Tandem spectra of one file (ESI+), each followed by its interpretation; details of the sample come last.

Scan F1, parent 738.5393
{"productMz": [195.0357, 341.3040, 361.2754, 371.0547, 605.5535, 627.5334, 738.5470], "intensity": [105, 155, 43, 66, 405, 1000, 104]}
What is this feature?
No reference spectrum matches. Tentative formulas, best first: C40H78NNaO7P+ (93% of fragment height). Eluted at 7.0 min.

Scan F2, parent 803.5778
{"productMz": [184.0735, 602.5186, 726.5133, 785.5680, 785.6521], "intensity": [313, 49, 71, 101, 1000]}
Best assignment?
Best ion formula, uncertain: C47H81NO7P+. The selected precursor is its M+1 isotope peak. Eluted at 7.2 min.

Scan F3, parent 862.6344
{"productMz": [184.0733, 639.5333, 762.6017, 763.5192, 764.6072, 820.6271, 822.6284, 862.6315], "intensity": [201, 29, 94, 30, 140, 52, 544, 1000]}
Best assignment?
Best ion formula, uncertain: C50H89NO8P+. Eluted at 7.2 min.

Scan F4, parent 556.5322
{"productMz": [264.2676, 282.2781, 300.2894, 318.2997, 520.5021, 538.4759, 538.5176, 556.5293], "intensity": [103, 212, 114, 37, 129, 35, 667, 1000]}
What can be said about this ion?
Likely the lipid Cer 34:0;O3 (C34H69NO4, [M+H]+). Eluted at 6.5 min.
Peak formulas, by exact mass: 556.5293 = precursor; 538.5176 = C34H68NO3+; 318.2997 = C18H40NO3+; 300.2894 = C18H38NO2+; 282.2781 = C18H36NO+; 264.2676 = C18H34N+

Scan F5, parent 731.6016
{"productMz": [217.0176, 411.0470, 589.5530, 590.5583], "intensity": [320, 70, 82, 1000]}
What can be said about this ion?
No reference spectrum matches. Tentative formulas, best first: C41H84N2O6P+ (84% of fragment height). Eluted at 7.4 min.

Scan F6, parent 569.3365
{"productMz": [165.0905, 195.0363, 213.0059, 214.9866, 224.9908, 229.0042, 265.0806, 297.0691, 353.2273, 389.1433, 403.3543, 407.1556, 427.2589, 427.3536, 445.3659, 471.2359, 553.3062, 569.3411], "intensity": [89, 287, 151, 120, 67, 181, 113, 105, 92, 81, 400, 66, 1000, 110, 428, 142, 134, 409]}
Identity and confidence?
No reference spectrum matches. Tentative formulas, best first: C29H50N2O7P+ (90% of fragment height). Eluted at 6.4 min.

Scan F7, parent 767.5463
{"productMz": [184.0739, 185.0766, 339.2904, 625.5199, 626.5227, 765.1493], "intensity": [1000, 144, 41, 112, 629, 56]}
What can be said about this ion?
Best ion formula, uncertain: C43H77NO8P+. The selected precursor is its M+1 isotope peak. Eluted at 6.5 min.

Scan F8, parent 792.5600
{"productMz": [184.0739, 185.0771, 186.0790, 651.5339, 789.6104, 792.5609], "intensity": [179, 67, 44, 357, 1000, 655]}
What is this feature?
Composition C45H79NO8P+; not identified further. This scan alone may not settle the call. Eluted at 6.9 min.

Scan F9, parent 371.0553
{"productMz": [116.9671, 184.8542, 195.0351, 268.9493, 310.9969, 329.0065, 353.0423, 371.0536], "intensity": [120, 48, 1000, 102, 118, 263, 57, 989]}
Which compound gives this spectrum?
Reads as metal adduct ion. Eluted at 7.5 min.

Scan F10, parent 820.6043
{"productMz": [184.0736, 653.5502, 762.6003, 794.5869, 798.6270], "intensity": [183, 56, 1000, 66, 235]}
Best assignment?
A weak lead: PC 36:1;O2, C44H86NO10P, [M+H]+. Eluted at 7.2 min.
Peak formulas, by exact mass: 794.5869 = C42H85NO10P+; 762.6003 = C42H85NO8P+; 184.0736 = C5H15NO4P+

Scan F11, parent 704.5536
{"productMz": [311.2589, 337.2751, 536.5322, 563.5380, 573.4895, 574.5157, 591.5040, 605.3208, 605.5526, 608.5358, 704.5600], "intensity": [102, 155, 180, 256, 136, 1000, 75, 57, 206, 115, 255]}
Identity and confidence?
A weak lead: PE O-34:1, C39H78NO7P, [M+H]+. This scan alone may not settle the call. Eluted at 7.1 min.
Peak formulas, by exact mass: 704.5600 = precursor; 608.5358 = C34H75NO5P+; 605.5526 = C39H73O4+; 573.4895 = C37H65O4+; 563.5380 = C37H71O3+; 337.2751 = C21H37O3+; 311.2589 = C19H35O3+

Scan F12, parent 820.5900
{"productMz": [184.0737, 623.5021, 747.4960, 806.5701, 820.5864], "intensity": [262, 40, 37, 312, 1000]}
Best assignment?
Ion C47H83NO8P+, likely [M+H]+ of C47H82NO8P; structure open. Class: Glycerophospholipids. Eluted at 6.3 min.
Peak formulas, by exact mass: 820.5864 = precursor; 806.5701 = C46H81NO8P+; 747.4960 = C43H72O8P+; 184.0737 = C5H15NO4P+

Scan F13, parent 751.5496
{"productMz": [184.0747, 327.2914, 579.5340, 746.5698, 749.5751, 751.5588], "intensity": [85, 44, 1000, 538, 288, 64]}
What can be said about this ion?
Ion C40H80O10P+, likely [M+H]+ of C40H79O10P; structure open. This scan alone may not settle the call. Eluted at 6.3 min.
Peak formulas, by exact mass: 579.5340 = C37H71O4+; 327.2914 = C20H39O3+

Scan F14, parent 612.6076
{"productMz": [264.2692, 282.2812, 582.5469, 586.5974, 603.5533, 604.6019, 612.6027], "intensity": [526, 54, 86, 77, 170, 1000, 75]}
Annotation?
Composition C42H78NO+; not identified further. This ion alone may not settle the call. Much of the strong signal is not assigned to this ion. Eluted at 8.4 min.

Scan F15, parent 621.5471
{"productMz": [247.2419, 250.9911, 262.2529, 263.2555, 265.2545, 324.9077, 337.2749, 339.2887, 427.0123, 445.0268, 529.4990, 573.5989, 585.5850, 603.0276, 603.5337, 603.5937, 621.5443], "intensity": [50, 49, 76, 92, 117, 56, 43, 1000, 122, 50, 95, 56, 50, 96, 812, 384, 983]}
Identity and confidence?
Best ion formula, uncertain: C39H73O5+. Eluted at 8.0 min.
Peak formulas, by exact mass: 621.5443 = precursor; 603.5337 = C39H71O4+; 529.4990 = C36H65O2+; 339.2887 = C21H39O3+; 337.2749 = C21H37O3+; 265.2545 = C18H33O+; 247.2419 = C18H31+

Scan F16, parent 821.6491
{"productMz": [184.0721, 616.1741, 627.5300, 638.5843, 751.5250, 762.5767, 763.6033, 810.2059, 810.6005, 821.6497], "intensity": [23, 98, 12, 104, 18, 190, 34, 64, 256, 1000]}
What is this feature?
Best ion formula, uncertain: C46H91N2NaO6P+. Eluted at 7.5 min.

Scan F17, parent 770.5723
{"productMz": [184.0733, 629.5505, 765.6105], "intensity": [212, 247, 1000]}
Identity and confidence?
Best ion formula, uncertain: C43H81NO8P+. Eluted at 7.2 min.

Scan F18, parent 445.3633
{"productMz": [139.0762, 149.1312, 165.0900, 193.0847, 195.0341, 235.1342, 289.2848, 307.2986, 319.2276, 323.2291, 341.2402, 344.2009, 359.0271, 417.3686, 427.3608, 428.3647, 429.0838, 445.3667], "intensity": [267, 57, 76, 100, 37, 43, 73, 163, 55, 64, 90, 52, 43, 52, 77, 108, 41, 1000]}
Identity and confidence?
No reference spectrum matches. No formula scored well. Precursor loses CO to 417.3686. Eluted at 7.8 min.

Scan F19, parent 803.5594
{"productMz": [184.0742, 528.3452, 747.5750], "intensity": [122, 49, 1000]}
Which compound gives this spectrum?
Best ion formula, uncertain: C47H80O8P+. This ion alone may not settle the call. Eluted at 6.4 min.

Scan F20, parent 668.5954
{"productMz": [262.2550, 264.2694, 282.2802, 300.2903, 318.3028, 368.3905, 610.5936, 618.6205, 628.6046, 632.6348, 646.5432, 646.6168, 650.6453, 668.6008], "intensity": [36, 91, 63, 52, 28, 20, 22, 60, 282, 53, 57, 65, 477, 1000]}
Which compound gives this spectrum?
Composition C42H79NNaO3+; not identified further. This ion alone may not settle the call. Eluted at 8.1 min.

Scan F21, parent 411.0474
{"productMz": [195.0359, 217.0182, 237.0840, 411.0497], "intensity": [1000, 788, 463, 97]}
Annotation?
Best ion formula, uncertain: C24H11O7+. May be an in-source fragment. Much of the strong signal is not assigned to this ion. Eluted at 7.0 min.

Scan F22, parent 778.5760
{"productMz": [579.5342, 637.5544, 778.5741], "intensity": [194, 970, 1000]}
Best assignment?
Best ion formula, uncertain: C45H81NO7P+. Eluted at 7.2 min.

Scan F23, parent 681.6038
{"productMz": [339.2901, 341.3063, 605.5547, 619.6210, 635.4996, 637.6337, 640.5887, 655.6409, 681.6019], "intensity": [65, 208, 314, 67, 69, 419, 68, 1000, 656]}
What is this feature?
Best ion formula, uncertain: C42H81O6+. Much of the strong signal is not assigned to this ion. Eluted at 8.4 min.

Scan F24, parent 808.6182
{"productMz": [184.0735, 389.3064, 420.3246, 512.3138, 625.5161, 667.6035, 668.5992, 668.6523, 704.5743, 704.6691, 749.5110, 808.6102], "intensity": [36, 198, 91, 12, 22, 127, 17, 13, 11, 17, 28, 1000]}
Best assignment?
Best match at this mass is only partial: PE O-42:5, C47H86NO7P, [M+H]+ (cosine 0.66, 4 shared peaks). No formula scored well. Precursor loses C2H8NO4P to 667.6035. Eluted at 8.1 min.

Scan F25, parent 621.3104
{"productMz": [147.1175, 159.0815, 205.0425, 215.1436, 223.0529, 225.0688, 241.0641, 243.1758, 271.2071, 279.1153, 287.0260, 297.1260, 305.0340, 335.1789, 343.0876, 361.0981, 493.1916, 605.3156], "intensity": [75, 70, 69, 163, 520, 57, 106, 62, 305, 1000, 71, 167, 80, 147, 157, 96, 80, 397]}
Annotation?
Ion C33H51O7P2+, likely [M+H]+ of C33H50O7P2; structure open. Eluted at 7.3 min.
Peak formulas, by exact mass: 493.1916 = C25H35O6P2+; 361.0981 = C15H23O6P2+; 343.0876 = C15H21O5P2+; 305.0340 = C11H15O6P2+; 279.1153 = C15H20O3P+; 271.2071 = C19H27O+; 243.1758 = C17H23O+; 223.0529 = C11H12O3P+; 215.1436 = C15H19O+; 159.0815 = C11H11O+; 147.1175 = C11H15+
Ranked candidates for C33H50O7P2 [M+H]+: CC(C)(C)c1ccc(OP2OCC3(CO2)COP(=O)(Oc2ccc(C(C)(C)C)cc2C(C)(C)C)OC3)c(C(C)(C)C)c1, p=10%; CC(C)(C)c1ccc(OP2OCC3(CO2)COP(Oc2ccc(C(C)(C)CO)cc2C(C)(C)C)OC3)c(C(C)(C)C)c1 (in silico), p=6%; CC(C)(C)c1ccc(OP2OCC3(CO2)COP(Oc2ccc(C(C)(C)C)cc2C(C)(C)CO)OC3)c(C(C)(C)C)c1 (in silico), p=5%; not listed, p=79%

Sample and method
Organism: Mus musculus
Treatment: Mediterranean diet (maternal)
Method: QTOF positive mode
Time: 10.1 months of age
Material: plasma
Study: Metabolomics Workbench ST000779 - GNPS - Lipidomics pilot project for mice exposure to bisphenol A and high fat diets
Keywords: Metabolomics Workbench, ST000779, MS analysis
Accession: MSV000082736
